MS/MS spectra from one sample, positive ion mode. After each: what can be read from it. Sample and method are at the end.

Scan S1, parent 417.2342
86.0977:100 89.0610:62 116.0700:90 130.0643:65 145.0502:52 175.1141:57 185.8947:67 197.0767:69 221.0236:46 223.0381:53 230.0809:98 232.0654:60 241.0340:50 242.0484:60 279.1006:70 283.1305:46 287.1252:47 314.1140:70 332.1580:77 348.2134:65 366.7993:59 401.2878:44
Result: By mass alone: 116.0700 C5H10NO2+. No formula scored well. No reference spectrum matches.

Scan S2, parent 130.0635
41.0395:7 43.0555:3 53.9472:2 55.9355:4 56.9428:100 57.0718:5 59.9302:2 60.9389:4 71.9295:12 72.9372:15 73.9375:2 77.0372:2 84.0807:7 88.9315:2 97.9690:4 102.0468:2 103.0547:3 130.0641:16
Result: By mass alone: 41.0395 C3H5+. No formula scored well. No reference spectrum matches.

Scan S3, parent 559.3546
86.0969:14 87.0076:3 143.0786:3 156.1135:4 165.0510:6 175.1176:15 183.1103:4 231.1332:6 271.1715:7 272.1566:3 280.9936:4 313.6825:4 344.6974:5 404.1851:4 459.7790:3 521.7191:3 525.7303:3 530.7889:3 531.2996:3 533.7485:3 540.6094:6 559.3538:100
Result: By mass alone: 87.0076 C3H3O3+, 86.0969 C5H12N+. Often a marker: 86.0969 (leucine or isoleucine immonium); isomers are possible. No formula scored well. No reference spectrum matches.

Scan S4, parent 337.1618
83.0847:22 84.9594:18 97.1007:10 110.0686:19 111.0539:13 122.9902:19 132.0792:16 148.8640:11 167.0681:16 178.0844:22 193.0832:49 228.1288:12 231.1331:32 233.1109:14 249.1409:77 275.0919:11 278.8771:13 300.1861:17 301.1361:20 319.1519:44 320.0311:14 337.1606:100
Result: Losses from the precursor: H2O to 319.1519. By mass alone: 97.1007 C7H13+, 83.0847 C6H11+. No formula scored well. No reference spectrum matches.

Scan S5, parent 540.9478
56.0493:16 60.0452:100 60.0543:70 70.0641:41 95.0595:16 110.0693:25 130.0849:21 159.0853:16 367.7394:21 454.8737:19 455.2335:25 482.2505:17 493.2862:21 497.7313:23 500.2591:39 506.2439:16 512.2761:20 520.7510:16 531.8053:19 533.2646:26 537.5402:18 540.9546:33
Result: By mass alone: 70.0641 C4H8N+, 60.0452 C2H6NO+, 56.0493 C3H6N+. Often a marker: 70.0641 (proline immonium); isomers are possible. No formula scored well. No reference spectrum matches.

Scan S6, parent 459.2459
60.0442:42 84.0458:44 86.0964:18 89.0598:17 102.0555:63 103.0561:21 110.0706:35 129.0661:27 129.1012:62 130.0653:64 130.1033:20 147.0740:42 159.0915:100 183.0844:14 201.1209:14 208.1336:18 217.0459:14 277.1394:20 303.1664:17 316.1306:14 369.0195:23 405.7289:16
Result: By mass alone: 130.0653 C9H8N+, 110.0706 C5H8N3+, 102.0555 C4H8NO2+, 89.0598 C4H9O2+, 86.0964 C5H12N+, 60.0442 C2H6NO+. Often a marker: 130.0653 (indole methylene), 110.0706 (histidine immonium), 89.0598 (polyethylene glycol unit); isomers are possible. No formula scored well. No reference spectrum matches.

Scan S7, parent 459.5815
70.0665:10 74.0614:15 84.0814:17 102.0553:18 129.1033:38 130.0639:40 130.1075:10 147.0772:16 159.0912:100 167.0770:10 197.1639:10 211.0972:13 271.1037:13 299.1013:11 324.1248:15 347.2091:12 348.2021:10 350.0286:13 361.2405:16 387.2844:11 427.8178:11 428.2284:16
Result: By mass alone: 159.0912 C10H11N2+, 102.0553 C4H8NO2+, 84.0814 C5H10N+. Often a marker: 159.0912 (tryptophan immonium), 84.0814 (lysine or pipecolate immonium); isomers are possible. No formula scored well. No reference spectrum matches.

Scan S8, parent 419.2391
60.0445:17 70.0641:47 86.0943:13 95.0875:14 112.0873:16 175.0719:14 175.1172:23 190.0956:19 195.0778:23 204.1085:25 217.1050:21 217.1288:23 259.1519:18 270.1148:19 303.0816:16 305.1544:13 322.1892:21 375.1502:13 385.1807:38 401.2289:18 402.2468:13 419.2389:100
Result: Losses from the precursor: H2O to 401.2289. By mass alone: 70.0641 C4H8N+, 60.0445 C2H6NO+. Often a marker: 70.0641 (proline immonium); isomers are possible. No formula scored well. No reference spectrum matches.

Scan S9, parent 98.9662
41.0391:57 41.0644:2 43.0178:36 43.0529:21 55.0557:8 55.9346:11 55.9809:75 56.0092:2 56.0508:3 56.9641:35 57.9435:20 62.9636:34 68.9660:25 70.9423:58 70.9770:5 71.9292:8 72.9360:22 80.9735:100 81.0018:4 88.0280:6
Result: No formula scored well. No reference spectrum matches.

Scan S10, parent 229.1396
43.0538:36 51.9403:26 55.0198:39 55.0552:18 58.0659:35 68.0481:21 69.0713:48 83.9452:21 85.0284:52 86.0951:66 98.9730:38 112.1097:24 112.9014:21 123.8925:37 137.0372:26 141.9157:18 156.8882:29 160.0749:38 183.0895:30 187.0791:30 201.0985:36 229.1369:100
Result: By mass alone: 86.0951 C5H12N+, 58.0659 C3H8N+, 55.0552 C4H7+, 43.0538 C3H7+. Often a marker: 86.0951 (leucine or isoleucine immonium); isomers are possible. No formula scored well. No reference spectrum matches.

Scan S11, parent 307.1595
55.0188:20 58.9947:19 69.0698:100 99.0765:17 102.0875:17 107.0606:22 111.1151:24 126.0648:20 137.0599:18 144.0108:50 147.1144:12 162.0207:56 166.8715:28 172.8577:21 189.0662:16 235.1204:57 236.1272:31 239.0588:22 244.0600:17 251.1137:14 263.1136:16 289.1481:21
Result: Losses from the precursor: H2O to 289.1481. By mass alone: 69.0698 C5H9+, 55.0188 C3H3O+. No formula scored well. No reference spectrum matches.

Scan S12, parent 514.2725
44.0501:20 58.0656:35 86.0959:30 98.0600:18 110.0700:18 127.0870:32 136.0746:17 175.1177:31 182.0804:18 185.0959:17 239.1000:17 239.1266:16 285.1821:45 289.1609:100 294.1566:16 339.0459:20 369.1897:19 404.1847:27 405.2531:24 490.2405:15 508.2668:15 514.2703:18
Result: By mass alone: 127.0870 C6H11N2O+, 86.0959 C5H12N+, 58.0656 C3H8N+, 44.0501 C2H6N+. Often a marker: 86.0959 (leucine or isoleucine immonium); isomers are possible. No formula scored well. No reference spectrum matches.

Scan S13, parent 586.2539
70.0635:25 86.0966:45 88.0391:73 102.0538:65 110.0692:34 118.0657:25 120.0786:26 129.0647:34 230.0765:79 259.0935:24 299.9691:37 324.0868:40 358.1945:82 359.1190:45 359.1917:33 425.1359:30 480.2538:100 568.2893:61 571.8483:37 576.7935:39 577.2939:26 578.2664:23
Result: By mass alone: 118.0657 C8H8N+, 102.0538 C4H8NO2+, 88.0391 C3H6NO2+, 86.0966 C5H12N+. Often a marker: 86.0966 (leucine or isoleucine immonium); isomers are possible. No formula scored well. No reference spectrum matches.

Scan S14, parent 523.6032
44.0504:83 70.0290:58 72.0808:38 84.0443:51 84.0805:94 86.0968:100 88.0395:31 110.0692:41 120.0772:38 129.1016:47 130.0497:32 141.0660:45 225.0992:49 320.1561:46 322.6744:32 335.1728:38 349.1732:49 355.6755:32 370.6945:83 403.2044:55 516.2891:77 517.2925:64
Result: By mass alone: 130.0497 C5H8NO3+, 88.0395 C3H6NO2+, 86.0968 C5H12N+, 84.0805 C5H10N+, 84.0443 C4H6NO+, 72.0808 C4H10N+, 70.0290 C3H4NO+, 44.0504 C2H6N+. Often a marker: 86.0968 (leucine or isoleucine immonium), 84.0805 (lysine or pipecolate immonium), 84.0443 (glutamate or glutamine fragment); isomers are possible. No formula scored well. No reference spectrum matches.

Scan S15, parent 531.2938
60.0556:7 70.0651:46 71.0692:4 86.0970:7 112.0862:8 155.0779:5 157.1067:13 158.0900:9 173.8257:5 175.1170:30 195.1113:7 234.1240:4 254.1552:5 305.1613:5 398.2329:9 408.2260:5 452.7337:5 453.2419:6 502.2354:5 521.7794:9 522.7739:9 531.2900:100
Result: By mass alone: 86.0970 C5H12N+, 70.0651 C4H8N+. Often a marker: 86.0970 (leucine or isoleucine immonium), 70.0651 (proline immonium); isomers are possible. No formula scored well. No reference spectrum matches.

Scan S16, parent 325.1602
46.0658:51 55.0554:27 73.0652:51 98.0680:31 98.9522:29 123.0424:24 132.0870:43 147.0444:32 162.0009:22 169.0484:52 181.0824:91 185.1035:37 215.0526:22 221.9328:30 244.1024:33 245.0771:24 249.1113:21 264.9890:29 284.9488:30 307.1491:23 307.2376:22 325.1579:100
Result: Losses from the precursor: H2O to 307.1491. By mass alone: 55.0554 C4H7+, 46.0658 C2H8N+. No formula scored well. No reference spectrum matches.

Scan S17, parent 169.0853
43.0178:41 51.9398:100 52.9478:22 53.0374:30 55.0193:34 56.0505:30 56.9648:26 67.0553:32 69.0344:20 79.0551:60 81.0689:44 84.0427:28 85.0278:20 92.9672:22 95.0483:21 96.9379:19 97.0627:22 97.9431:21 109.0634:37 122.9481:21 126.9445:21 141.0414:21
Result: Best ion formula, uncertain: C9H13O3+.

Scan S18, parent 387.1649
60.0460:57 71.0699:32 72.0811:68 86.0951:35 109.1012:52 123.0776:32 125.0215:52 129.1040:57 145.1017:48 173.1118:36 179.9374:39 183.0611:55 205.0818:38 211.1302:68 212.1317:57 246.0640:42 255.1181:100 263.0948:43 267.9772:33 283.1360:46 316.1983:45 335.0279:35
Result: By mass alone: 145.1017 C11H13+, 109.1012 C8H13+, 86.0951 C5H12N+, 72.0811 C4H10N+. Often a marker: 86.0951 (leucine or isoleucine immonium); isomers are possible. No formula scored well. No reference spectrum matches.

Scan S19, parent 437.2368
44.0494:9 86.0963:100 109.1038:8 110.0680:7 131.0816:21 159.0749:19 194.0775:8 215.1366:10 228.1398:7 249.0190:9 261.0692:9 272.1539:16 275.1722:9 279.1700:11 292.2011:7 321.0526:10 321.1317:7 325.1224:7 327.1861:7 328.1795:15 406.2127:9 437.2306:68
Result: By mass alone: 86.0963 C5H12N+, 44.0494 C2H6N+. Often a marker: 86.0963 (leucine or isoleucine immonium); isomers are possible. No formula scored well. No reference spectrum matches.

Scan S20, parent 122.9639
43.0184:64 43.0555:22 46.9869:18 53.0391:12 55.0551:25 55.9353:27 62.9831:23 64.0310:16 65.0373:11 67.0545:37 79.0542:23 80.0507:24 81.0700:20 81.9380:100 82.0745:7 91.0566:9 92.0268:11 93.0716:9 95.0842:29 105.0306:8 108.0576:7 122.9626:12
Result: Likely iron adduct ion: FeC3H3N2+.

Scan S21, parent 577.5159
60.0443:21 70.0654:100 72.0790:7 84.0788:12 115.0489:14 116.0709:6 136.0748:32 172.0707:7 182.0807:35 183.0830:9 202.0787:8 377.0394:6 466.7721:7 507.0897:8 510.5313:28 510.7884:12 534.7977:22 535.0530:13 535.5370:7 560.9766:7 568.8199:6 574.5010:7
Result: By mass alone: 172.0707 C6H10N3O3+, 116.0709 C5H10NO2+, 115.0489 C4H7N2O2+, 70.0654 C4H8N+, 60.0443 C2H6NO+. Often a marker: 70.0654 (proline immonium); isomers are possible. No formula scored well. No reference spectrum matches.

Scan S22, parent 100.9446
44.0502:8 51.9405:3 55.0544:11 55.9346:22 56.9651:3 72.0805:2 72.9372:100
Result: No formula scored well. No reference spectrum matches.

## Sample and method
Organism: Homo sapiens
Mass spectrometer: 6545 Q-TOF LC/MS
Study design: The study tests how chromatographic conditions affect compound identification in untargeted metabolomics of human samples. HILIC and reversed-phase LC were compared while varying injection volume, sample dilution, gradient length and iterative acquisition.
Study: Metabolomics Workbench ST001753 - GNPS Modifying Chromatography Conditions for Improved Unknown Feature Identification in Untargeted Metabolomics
Keywords: GNPS
